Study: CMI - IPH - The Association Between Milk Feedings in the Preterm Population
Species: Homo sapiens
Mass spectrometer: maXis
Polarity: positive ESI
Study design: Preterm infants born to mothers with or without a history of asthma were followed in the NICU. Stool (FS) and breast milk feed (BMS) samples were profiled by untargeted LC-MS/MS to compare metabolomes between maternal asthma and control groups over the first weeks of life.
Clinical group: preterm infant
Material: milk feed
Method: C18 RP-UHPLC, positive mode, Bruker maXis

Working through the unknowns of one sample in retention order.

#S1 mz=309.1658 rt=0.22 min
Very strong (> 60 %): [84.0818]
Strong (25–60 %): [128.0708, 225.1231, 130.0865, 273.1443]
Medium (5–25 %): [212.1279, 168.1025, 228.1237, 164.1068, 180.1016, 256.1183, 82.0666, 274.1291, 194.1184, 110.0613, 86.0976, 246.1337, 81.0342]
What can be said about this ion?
[M+H]+ of C12H24N2O7, probably fructosyl-lysine, NC(CCCCNCC(=O)C(O)C(O)C(O)CO)C(=O)O.
Chance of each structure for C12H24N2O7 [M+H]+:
  fructosyl-lysine, NC(CCCCNCC(=O)C(O)C(O)C(O)CO)C(=O)O 80%
  none of these 20%
Peaks:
  274.1291 C12H20NO6+ loss of H2O + NH3
  273.1443 C12H21N2O5+ loss of 2 H2O
  256.1183 C12H18NO5+ loss of 2 H2O + NH3
  246.1337 C11H20NO5+ loss of CH5NO2
  228.1237 C11H18NO4+ loss of CH7NO3
  225.1231 C11H17N2O3+ loss of CH8O4
  212.1279 C11H18NO3+ loss of CH7NO4
  194.1184 C11H16NO2+
  180.1016 C10H14NO2+
  168.1025 C9H14NO2+
  164.1068 C10H14NO+
  130.0865 C6H12NO2+
  128.0708 C6H10NO2+
  86.0976 C5H12N+
  84.0818 C5H10N+
  81.0342 C5H5O+

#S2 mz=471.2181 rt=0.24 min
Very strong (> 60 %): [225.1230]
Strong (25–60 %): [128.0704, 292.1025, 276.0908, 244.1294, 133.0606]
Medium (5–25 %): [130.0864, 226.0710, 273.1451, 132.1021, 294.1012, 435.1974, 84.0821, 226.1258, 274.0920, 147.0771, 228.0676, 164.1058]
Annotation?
Best ion formula, uncertain: C18H35N2O12+.
Peaks:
  435.1974 C18H31N2O10+ loss of 2 H2O
  292.1025 C11H18NO8+
  273.1451 C12H21N2O5+
  226.0710 C10H12NO5+
  225.1230 C11H17N2O3+
  147.0771 C5H11N2O3+
  133.0606 C4H9N2O3+
  132.1021 C6H14NO2+
  130.0864 C6H12NO2+
  128.0704 C6H10NO2+

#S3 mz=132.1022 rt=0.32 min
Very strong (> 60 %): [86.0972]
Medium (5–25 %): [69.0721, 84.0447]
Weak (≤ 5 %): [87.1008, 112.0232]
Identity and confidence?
[M+H]+ of C6H13NO2; a weak lead is Leucine, CC(C)CC(N)C(=O)O or something close to it.
Chance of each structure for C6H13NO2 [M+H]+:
  Leucine, CC(C)CC(N)C(=O)O 62%
  Isoleucine, CCC(C)C(N)C(=O)O 5%
  none of these 33%
Peaks:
  86.0972 C5H12N+ loss of CH2O2
  84.0447 C4H6NO+ loss of C2H8O

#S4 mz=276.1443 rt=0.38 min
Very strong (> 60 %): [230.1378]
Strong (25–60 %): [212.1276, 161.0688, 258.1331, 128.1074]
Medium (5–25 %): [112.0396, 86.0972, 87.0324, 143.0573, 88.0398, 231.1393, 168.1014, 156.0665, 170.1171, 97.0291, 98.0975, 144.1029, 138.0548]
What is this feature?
The ion is C12H22NO6+.
Chance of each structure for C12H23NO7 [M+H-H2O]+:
  CC(C)CC(NCC(=O)C(O)C(O)C(O)CO)C(=O)O 18%
  CC(C)CC(NC(C=O)C(O)C(O)C(O)CO)C(=O)O 16%
  none of these 66%
Peaks:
  212.1276 C11H18NO3+ loss of CH2O2 + H2O
  170.1171 C9H16NO2+
  168.1014 C9H14NO2+
  156.0665 C7H10NO3+
  144.1029 C7H14NO2+
  138.0548 C7H8NO2+
  128.1074 C7H14NO+
  112.0396 C5H6NO2+
  98.0975 C6H12N+
  97.0291 C5H5O2+
  88.0398 C3H6NO2+
  86.0972 C5H12N+

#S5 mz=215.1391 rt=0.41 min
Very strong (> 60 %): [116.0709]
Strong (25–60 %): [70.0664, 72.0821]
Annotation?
The ion is C10H19N2O3+. A better scan would help confirm this.
Peaks:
  116.0709 C5H10NO2+ loss of C5H9NO

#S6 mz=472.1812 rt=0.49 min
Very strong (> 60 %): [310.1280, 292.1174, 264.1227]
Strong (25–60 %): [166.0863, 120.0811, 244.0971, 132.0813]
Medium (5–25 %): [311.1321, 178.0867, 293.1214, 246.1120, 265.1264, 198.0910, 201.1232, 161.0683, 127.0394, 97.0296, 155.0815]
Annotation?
The ion is C21H30NO11+.
Peaks:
  264.1227 C14H18NO4+
  246.1120 C14H16NO3+
  244.0971 C14H14NO3+
  198.0910 C13H12NO+
  178.0867 C10H12NO2+
  166.0863 C9H12NO2+
  132.0813 C9H10N+
  127.0394 C6H7O3+
  120.0811 C8H10N+

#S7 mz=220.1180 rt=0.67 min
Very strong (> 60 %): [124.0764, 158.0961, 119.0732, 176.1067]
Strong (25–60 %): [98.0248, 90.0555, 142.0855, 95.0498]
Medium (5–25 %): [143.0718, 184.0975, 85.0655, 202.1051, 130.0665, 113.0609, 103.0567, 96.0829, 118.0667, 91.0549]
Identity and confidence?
The ion is C9H18NO5+. A better scan would help confirm this.
Peaks:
  184.0975 C9H14NO3+ loss of 2 H2O
  142.0855 C7H12NO2+ loss of C2H6O3
  124.0764 C7H10NO+ loss of C2H8O4
  119.0732 C8H9N+•
  113.0609 C6H9O2+
  98.0248 C4H4NO2+
  95.0498 C6H7O+
  91.0549 C7H7+
  90.0555 C3H8NO2+
  85.0655 C5H9O+

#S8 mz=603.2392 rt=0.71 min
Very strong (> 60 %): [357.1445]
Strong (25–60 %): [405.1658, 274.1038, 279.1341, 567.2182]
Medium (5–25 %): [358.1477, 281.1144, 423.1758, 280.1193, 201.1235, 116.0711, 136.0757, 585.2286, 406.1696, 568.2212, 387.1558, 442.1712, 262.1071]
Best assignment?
Losses from the precursor: H2O to 585.2286, 2 H2O to 567.2182, C6H12O6 to 423.1758, C12H20O10 to 279.1341. By mass alone: 136.0757 C8H10NO+, 116.0711 C5H10NO2+. Formula: undetermined. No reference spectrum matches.

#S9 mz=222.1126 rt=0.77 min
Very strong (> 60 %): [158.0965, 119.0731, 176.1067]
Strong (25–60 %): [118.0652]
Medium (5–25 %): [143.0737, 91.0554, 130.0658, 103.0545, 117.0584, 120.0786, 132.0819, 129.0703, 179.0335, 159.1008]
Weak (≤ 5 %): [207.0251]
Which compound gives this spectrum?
Tentatively 2-(2-oxopropylamino)-3-phenylpropanoic acid, CC(=O)CNC(Cc1ccccc1)C(=O)O (C12H15NO3, [M+H]+).
Chance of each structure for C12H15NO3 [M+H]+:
  2-(2-oxopropylamino)-3-phenylpropanoic acid, CC(=O)CNC(Cc1ccccc1)C(=O)O 63%
  none of these 37%
Peaks:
  176.1067 C11H14NO+ loss of CH2O2
  158.0965 C11H12N+ loss of CH2O2 + H2O
  143.0737 C10H9N+•
  132.0819 C9H10N+ loss of C3H6O3
  130.0658 C9H8N+ loss of C3H8O3
  129.0703 C10H9+ loss of C2H7NO3
  119.0731 C8H9N+•
  118.0652 C8H8N+
  117.0584 C8H7N+•
  103.0545 C8H7+
  91.0554 C7H7+

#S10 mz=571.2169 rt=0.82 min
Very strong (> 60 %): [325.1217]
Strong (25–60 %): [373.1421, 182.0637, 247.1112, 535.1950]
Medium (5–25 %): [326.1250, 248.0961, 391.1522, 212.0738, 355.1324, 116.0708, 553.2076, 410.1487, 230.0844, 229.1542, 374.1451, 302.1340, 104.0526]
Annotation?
Losses from the precursor: H2O to 553.2076, 2 H2O to 535.1950, C12H20O10 to 247.1112. By mass alone: 116.0708 C5H10NO2+. Formula: undetermined. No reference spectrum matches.

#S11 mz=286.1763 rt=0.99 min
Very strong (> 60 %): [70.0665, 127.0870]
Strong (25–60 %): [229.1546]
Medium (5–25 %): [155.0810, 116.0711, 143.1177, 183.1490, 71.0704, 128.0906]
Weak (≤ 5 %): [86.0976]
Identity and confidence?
Ion C13H24N3O4+, likely [M+H]+ of C13H23N3O4; structure open.
Peaks:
  229.1546 C11H21N2O3+ loss of C2H3NO
  183.1490 C10H19N2O+
  155.0810 C7H11N2O2+
  143.1177 C7H15N2O+
  127.0870 C6H11N2O+
  116.0711 C5H10NO2+

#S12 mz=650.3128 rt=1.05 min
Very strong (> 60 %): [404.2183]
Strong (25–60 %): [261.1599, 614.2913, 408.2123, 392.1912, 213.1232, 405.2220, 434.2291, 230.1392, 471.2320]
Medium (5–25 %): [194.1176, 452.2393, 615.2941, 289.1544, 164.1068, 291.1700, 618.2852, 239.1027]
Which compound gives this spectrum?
Losses from the precursor: 2 H2O to 614.2913. Formula: undetermined. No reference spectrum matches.

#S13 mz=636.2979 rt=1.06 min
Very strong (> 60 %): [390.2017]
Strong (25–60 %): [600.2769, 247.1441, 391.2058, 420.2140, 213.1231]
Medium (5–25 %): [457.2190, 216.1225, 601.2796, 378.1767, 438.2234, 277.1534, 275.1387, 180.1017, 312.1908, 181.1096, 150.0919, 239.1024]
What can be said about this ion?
Losses from the precursor: 2 H2O to 600.2769. By mass alone: 150.0919 C9H12NO+. Formula: undetermined. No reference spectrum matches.

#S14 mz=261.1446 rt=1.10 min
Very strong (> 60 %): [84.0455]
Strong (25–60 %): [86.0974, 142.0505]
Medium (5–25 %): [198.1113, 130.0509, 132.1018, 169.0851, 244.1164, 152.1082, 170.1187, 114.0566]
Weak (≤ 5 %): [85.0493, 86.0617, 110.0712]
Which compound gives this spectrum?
[M+H]+ of C11H20N2O5; a weak lead is gamma-Glutamylleucine, CC(C)CC(NC(=O)CCC(N)C(=O)O)C(=O)O or something close to it. A better scan would help confirm this.
Chance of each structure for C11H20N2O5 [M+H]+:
  gamma-Glutamylleucine, CC(C)CC(NC(=O)CCC(N)C(=O)O)C(=O)O 52%
  gamma-Glu-Ile, CCC(C)C(NC(=O)CCC(N)C(=O)O)C(=O)O 13%
  2-[[(4S)-4-amino-4-carboxybutanoyl]amino]hexanoic acid, CCCCC(NC(=O)CCC(N)C(=O)O)C(=O)O 7%
  none of these 28%
Peaks:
  170.1187 C9H16NO2+ loss of C2H5NO3
  152.1082 C9H14NO+
  142.0505 C6H8NO3+
  132.1018 C6H14NO2+
  130.0509 C5H8NO3+
  86.0974 C5H12N+
  84.0455 C4H6NO+

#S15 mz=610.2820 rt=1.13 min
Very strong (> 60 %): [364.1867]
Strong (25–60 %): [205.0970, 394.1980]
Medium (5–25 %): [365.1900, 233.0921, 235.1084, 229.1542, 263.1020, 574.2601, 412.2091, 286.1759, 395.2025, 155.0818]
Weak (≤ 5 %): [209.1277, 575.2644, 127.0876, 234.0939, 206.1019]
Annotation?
Losses from the precursor: 2 H2O to 574.2601, C12H20O10 to 286.1759. By mass alone: 155.0818 C7H11N2O2+. Formula: undetermined. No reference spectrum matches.

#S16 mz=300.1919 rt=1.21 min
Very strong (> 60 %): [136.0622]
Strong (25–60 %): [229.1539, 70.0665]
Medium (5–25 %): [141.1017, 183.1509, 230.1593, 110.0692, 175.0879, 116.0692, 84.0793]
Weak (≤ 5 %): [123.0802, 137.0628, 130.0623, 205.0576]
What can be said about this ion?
Best ion formula, uncertain: C14H26N3O4+. The call may need more than this one scan.

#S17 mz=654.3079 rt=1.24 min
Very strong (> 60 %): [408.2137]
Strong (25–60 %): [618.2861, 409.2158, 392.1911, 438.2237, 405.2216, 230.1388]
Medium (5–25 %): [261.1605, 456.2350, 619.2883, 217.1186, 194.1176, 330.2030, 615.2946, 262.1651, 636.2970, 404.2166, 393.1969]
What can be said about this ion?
Losses from the precursor: H2O to 636.2970, 2 H2O to 618.2861, C12H20O10 to 330.2030. Formula: undetermined. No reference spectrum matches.

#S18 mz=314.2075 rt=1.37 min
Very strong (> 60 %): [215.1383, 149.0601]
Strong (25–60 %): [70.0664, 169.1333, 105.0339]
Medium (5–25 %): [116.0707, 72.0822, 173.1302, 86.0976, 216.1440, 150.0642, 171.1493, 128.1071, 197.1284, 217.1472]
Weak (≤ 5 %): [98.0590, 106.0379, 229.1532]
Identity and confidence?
Ion C15H28N3O4+, likely [M+H]+ of C15H27N3O4; structure open.

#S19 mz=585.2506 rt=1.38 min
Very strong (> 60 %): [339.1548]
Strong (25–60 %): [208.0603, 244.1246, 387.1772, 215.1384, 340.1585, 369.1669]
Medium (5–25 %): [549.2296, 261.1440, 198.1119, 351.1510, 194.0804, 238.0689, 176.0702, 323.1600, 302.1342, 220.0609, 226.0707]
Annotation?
Ion C23H41N2O15+, likely [M+H]+ of C23H40N2O15; structure open.

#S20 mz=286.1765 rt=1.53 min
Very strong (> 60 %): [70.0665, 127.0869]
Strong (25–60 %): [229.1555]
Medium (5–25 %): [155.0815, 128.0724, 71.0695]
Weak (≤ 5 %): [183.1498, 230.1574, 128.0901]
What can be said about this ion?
Ion C13H24N3O4+, likely [M+H]+ of C13H23N3O4; structure open.
Peaks:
  229.1555 C11H21N2O3+ loss of C2H3NO
  183.1498 C10H19N2O+
  155.0815 C7H11N2O2+
  127.0869 C6H11N2O+

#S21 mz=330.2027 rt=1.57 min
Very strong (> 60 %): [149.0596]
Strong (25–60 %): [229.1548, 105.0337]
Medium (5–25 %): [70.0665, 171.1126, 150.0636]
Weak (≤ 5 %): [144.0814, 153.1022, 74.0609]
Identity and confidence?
Best ion formula, uncertain: C15H28N3O5+. The call may need more than this one scan.
Peaks:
  229.1548 C11H21N2O3+
  171.1126 C8H15N2O2+
  153.1022 C8H13N2O+
  149.0596 C9H9O2+
  144.0814 C10H10N+
  105.0337 C7H5O+
  74.0609 C3H8NO+

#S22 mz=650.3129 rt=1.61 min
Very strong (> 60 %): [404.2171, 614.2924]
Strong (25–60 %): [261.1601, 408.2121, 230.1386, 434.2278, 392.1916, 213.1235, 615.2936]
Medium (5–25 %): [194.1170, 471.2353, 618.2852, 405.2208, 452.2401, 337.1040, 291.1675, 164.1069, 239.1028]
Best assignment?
Losses from the precursor: 2 H2O to 614.2924. By mass alone: 164.1069 C10H14NO+. Formula: undetermined. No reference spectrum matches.

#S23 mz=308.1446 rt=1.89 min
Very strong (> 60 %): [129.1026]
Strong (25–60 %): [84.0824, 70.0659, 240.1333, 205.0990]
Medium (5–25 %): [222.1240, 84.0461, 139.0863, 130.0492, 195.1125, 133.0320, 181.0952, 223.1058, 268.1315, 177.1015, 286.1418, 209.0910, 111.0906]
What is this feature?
By mass alone: 129.1026 C6H13N2O+. Formula: undetermined. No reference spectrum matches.

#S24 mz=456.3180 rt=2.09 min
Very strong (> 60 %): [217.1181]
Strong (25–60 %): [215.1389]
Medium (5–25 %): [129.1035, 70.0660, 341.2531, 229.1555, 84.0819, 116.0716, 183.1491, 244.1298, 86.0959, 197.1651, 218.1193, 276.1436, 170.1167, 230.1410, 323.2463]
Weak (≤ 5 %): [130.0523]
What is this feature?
Formula: undetermined. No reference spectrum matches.

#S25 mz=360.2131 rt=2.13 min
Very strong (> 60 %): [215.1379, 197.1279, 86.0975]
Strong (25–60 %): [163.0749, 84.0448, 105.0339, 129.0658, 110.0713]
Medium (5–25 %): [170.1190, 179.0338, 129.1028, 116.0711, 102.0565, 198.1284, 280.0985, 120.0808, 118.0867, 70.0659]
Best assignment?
Ion C16H30N3O6+, likely [M+H]+ of C16H29N3O6; structure open.
Chance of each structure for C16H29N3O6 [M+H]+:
  Glu-Ile-Val, CCC(C)C(NC(=O)C(N)CCC(=O)O)C(=O)NC(C(=O)O)C(C)C 12%
  Glu-Leu-Val, CC(C)CC(NC(=O)C(N)CCC(=O)O)C(=O)NC(C(=O)O)C(C)C 8%
  none of these 80%
Peaks:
  197.1279 C10H17N2O2+
  179.0338 C9H7O4+
  163.0749 C10H11O2+
  129.1028 C6H13N2O+
  129.0658 C5H9N2O2+
  120.0808 C8H10N+
  118.0867 C5H12NO2+
  116.0711 C5H10NO2+
  110.0713 C5H8N3+
  105.0339 C7H5O+
  86.0975 C5H12N+
  84.0448 C4H6NO+
  70.0659 C4H8N+
